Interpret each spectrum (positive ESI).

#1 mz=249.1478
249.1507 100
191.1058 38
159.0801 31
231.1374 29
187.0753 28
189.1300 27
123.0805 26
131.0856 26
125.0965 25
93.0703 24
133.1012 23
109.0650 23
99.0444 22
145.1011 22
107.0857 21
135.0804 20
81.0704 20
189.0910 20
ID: Precursor loses H2O to 231.1374. Low-mass fragments fit 145.1011 C11H13+, 133.1012 C10H13+, 131.0856 C10H11+, 125.0965 C8H13O+, 123.0805 C8H11O+, 109.0650 C7H9O+, 107.0857 C8H11+, 99.0444 C5H7O2+, 93.0703 C7H9+, 81.0704 C6H9+. No confident formula. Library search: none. tR 2.8 min.

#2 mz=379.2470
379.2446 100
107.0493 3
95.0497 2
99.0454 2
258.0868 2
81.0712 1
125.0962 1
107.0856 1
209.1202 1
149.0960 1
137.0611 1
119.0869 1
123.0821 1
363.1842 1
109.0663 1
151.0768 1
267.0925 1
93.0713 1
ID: Low-mass fragments fit 125.0962 C8H13O+, 107.0856 C8H11+, 107.0493 C7H7O+, 95.0497 C6H7O+. No confident formula. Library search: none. tR 2.9 min.

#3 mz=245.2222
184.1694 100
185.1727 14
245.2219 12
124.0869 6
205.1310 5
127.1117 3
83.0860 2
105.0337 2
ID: Tentatively N,N-dimethyl-3-(octanoylamino)propan-1-amine oxide, CCCCCCCC(=O)NCCC[N+](C)(C)[O-] (C13H28N2O2, [M+H]+). tR 3.0 min.
Annotated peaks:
184.1694 C11H22NO+ (C2H7NO lost)
245.2219 precursor
Ranked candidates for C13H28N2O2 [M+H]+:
0.50 N,N-dimethyl-3-(octanoylamino)propan-1-amine oxide, CCCCCCCC(=O)NCCC[N+](C)(C)[O-]
0.50 something else

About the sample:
Organism or sample type: Homo sapiens
Mass spectrometer: Q Exactive
Preparation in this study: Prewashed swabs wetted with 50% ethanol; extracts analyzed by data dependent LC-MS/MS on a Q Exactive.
Extract: 50% ethanol swab
Material: skin and surface swab
Title: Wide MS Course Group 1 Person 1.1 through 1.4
